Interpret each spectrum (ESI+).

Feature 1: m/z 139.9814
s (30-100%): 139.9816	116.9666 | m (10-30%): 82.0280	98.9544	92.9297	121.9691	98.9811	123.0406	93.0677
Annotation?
Likely inorganic or metal-containing ion. This scan alone may not settle the call. (p = 0.77). Elutes at 1.4 min.

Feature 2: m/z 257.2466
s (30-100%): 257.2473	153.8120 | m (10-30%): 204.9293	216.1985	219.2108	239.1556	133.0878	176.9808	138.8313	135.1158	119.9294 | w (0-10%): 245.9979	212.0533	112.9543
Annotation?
Best ion formula, uncertain: C16H33O2+. This scan alone may not settle the call. Elutes at 1.4 min.

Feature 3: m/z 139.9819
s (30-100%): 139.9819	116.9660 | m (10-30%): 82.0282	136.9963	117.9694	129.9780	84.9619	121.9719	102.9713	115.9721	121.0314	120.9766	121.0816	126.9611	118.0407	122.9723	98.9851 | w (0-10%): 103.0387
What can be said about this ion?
Likely inorganic or metal-containing ion. This scan alone may not settle the call. (p = 0.78). Elutes at 1.4 min.

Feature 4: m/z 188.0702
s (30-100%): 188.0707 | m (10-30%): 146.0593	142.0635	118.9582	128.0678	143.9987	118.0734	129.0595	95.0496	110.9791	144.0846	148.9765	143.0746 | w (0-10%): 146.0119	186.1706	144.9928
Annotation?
Best ion formula, uncertain: C11H10NO2+. Elutes at 1.4 min.

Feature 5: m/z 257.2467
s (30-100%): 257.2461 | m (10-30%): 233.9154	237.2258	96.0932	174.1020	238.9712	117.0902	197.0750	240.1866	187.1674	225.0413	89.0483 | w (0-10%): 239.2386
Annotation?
Best ion formula, uncertain: C16H33O2+. This scan alone may not settle the call. Elutes at 1.5 min.

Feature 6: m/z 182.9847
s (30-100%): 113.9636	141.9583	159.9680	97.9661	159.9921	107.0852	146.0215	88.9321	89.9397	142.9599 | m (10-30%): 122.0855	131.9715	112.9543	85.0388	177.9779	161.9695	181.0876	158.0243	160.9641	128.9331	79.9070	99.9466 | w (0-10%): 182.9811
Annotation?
Likely inorganic or metal-containing ion. This scan alone may not settle the call. (p = 0.77). Elutes at 1.5 min.

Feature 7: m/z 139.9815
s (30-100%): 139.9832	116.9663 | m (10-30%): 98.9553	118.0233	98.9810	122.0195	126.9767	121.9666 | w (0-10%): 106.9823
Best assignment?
Likely inorganic or metal-containing ion. This scan alone may not settle the call. (p = 0.75). Elutes at 1.5 min.

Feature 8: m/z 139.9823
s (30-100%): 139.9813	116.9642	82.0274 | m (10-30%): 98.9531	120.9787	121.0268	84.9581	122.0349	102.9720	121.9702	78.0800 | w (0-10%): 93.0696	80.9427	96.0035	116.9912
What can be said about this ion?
Likely inorganic or metal-containing ion. This scan alone may not settle the call. (p = 0.77). Elutes at 1.5 min.

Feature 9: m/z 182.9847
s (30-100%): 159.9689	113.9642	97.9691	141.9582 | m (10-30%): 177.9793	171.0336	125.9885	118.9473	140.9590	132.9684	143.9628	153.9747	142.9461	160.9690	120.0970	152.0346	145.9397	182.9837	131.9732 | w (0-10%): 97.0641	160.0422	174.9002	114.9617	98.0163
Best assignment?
Likely inorganic or metal-containing ion. (p = 0.80). Elutes at 1.5 min.

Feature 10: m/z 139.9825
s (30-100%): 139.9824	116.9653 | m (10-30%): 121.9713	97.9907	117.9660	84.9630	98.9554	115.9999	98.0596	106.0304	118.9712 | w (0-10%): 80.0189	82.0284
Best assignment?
Likely inorganic or metal-containing ion. This scan alone may not settle the call. (p = 0.75). Elutes at 1.6 min.

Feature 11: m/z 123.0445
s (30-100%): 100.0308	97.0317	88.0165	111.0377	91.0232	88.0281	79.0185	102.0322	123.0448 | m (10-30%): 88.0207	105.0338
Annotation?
Best ion formula, uncertain: C7H7O2+. This spectrum alone may not be enough to confirm it. Much of the strong signal is not assigned to this ion. Elutes at 1.6 min.

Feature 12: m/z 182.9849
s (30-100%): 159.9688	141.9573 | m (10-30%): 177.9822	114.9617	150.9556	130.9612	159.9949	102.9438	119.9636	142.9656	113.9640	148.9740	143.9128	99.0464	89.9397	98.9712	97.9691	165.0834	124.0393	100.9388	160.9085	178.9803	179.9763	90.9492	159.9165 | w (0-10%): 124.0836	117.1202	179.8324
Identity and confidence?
Likely inorganic or metal-containing ion. This scan alone may not settle the call. (p = 0.78). Elutes at 1.6 min.

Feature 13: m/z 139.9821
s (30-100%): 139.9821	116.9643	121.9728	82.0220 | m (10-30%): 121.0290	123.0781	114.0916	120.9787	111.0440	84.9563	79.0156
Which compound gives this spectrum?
Likely inorganic or metal-containing ion. This scan alone may not settle the call. (p = 0.76). Elutes at 1.6 min.

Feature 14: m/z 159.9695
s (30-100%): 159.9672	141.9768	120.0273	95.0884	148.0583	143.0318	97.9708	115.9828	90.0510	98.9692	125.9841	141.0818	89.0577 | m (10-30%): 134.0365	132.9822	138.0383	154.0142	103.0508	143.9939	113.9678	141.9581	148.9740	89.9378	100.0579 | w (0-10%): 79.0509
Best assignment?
Losses from the precursor: H2O to 141.9581. No formula scored well. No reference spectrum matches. Elutes at 1.6 min.

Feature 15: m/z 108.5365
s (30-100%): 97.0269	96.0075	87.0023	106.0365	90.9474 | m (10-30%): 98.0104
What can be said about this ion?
Likely inorganic or metal-containing ion. This scan alone may not settle the call. (p = 0.69). Elutes at 1.6 min.

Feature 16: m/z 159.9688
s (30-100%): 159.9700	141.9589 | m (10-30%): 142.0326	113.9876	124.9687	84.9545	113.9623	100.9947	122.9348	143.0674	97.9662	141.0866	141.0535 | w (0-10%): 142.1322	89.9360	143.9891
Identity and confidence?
Best ion formula, uncertain: C4H2NO4S+. This scan alone may not settle the call. Elutes at 1.7 min.

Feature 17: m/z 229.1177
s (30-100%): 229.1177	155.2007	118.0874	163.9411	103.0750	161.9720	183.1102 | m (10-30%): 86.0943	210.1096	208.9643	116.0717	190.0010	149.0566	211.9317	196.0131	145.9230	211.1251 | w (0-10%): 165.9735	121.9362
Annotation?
The ion is C10H17N2O4+. This scan alone may not settle the call. Elutes at 1.7 min.

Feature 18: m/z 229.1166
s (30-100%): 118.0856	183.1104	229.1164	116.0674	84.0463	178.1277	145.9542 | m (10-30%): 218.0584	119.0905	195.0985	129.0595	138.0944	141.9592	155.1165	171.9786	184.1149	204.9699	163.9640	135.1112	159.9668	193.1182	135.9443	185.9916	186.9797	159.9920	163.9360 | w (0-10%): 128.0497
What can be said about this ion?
The ion is C10H17N2O4+. This scan alone may not settle the call. Much of the strong signal is not assigned to this ion. Elutes at 1.7 min.

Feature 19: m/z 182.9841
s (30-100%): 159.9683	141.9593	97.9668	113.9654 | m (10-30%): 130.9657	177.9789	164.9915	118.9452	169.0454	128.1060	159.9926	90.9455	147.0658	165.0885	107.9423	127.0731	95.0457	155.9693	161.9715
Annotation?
Likely inorganic or metal-containing ion. This scan alone may not settle the call. (p = 0.78). Elutes at 1.7 min.

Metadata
Organism: Homo sapiens
Instrument: maXis
Sample metadata: clinical group: healthy; material: skin swab, Face; time: week 0; method: C18 positive ESI, maXis Q-TOF; treatment: personal products before study
Dataset: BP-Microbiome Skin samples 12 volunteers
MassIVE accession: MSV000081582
